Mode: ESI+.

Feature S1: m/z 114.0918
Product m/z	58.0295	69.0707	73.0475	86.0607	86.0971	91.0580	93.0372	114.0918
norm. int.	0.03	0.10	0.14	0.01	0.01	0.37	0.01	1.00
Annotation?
The ion is C6H12NO+. Eluted at 0.0 min.

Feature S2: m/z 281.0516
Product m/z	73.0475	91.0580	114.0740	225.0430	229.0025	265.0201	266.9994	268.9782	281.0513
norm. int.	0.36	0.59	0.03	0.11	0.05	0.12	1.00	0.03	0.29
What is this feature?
Likely siloxane background ion. Confidence 0.95. Eluted at 0.0 min.

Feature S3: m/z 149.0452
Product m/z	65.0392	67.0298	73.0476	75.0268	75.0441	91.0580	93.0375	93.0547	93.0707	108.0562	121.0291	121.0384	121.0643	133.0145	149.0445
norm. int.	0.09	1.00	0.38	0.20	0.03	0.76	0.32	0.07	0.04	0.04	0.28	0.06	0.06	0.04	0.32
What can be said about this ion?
Low-mass fragments fit 93.0547 C3H9O3+, 67.0298 C3H3N2+. Eluted at 0.0 min.

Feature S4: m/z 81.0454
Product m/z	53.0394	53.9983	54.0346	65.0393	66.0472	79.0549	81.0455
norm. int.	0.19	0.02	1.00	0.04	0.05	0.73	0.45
assignment	-	-	C3H4N+ (loss of HCN)	-	-	-	C4H5N2+ (precursor)
Identity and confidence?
Likely formula C4H4N2 ([M+H]+, ion C4H5N2+). Confidence 0.74. Eluted at 0.1 min.
Structure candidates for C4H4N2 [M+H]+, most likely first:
0.15 Pyrazine, c1cnccn1
0.15 Pyrimidine, c1cncnc1
0.05 Pyridazine, c1ccnnc1
0.65 none of these

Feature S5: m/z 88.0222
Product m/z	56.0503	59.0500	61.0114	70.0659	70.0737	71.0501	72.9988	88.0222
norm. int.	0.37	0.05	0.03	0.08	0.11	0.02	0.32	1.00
assignment	C3H6N+ (loss of S)	-	C2H5S+ (loss of HCN)	-	-	-	-	C3H6NS+ (precursor)
Identity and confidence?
Likely formula C3H5NS ([M+H]+, ion C3H6NS+). Confidence 0.78. Eluted at 0.1 min.
Structure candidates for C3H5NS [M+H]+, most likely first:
0.13 Ethyl isothiocyanate, CCN=C=S
0.87 none of these

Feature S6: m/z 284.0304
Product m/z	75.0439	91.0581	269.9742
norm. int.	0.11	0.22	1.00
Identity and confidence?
Likely inorganic or metal-containing ion. A better scan would help confirm this. Confidence 0.78. Eluted at 0.1 min.

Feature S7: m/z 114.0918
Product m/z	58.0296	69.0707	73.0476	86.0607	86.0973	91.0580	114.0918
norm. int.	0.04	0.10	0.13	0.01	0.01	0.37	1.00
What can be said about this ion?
The ion is C6H12NO+. Eluted at 0.1 min.

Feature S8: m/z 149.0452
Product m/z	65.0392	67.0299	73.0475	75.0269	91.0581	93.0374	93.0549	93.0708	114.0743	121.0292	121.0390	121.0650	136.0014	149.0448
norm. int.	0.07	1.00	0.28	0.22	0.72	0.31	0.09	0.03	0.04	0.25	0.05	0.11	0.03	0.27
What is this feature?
Low-mass fragments fit 93.0549 C3H9O3+, 67.0299 C3H3N2+. Eluted at 0.1 min.

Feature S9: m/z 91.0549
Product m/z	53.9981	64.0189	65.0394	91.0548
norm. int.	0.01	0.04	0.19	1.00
assignment	-	-	C5H5+ (loss of C2H2)	C7H7+ (precursor)
Which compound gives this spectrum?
Ion formula probably C7H7+. Confidence 0.77. Eluted at 0.2 min.

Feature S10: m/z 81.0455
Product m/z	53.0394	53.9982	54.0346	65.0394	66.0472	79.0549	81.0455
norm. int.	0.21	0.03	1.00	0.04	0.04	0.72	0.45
assignment	-	-	C3H4N+ (loss of HCN)	-	-	-	C4H5N2+ (precursor)
What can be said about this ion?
Likely formula C4H4N2 ([M+H]+, ion C4H5N2+). Confidence 0.74. Eluted at 0.2 min.
Structure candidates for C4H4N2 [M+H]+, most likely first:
0.15 Pyrazine, c1cnccn1
0.15 Pyrimidine, c1cncnc1
0.05 Pyridazine, c1ccnnc1
0.65 none of these

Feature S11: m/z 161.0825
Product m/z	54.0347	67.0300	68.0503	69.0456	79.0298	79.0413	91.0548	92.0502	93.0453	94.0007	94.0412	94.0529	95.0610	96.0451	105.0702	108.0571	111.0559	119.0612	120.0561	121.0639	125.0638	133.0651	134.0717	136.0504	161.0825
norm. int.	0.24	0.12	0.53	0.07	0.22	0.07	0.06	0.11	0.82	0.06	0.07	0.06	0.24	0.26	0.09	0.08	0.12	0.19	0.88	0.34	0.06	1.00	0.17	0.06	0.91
assignment	C3H4N+ (loss of C5H5N3)	C3H3N2+ (loss of C5H6N2)	C4H6N+ (loss of C4H3N3)	C3H5N2+ (loss of C5H4N2)	C4H3N2+ (loss of C4H6N2)	-	-	C6H6N+ (loss of C2H3N3)	C5H5N2+ (loss of C3H4N2)	-	C4H4N3+ (loss of C4H5N)	-	C5H7N2+ (loss of C3H2N2)	-	-	C5H6N3+ (loss of C3H3N)	-	C7H7N2+ (loss of CH2N2)	C6H6N3+ (loss of C2H3N)	C6H7N3+•	-	-	C7H8N3+ (loss of HCN)	-	C8H9N4+ (precursor)
Annotation?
The ion is C8H9N4+. Confidence 1.00. Eluted at 0.2 min.

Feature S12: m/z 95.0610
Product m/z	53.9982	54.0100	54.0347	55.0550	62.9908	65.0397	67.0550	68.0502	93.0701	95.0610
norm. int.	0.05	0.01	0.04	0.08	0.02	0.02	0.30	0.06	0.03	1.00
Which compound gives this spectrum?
Mass differences fit HCN to 68.0502. Low-mass fragments fit 68.0502 C4H6N+, 67.0550 C5H7+. Eluted at 0.2 min.

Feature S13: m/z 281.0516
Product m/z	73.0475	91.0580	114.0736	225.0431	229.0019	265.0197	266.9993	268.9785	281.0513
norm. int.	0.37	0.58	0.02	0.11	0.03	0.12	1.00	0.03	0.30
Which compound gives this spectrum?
Likely siloxane background ion. Confidence 0.95. Eluted at 0.2 min.

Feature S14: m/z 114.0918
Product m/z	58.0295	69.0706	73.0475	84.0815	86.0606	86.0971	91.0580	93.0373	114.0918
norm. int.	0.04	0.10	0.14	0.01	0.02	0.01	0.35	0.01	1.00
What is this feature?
Likely formula C6H11NO ([M+H]+, ion C6H12NO+). Eluted at 0.2 min.

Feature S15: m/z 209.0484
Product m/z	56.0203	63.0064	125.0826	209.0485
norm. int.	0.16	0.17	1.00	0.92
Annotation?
Likely siloxane background ion. A better scan would help confirm this. Confidence 0.93. Eluted at 0.2 min.

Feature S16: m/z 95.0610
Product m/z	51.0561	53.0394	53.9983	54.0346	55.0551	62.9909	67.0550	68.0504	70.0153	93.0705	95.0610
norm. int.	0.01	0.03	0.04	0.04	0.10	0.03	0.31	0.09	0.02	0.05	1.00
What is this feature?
Mass differences fit HCN to 68.0504. Low-mass fragments fit 67.0550 C5H7+. Eluted at 0.3 min.

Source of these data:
Species: Synechococcus elongatus
Mass spectrometer: Q Exactive HF
Run details: treatment: CutA protein flow injection; extract: 80% methanol; genotype: cutA knockout
Data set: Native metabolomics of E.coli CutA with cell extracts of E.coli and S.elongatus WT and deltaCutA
Keywords: CutA, native metabolomics
Accession: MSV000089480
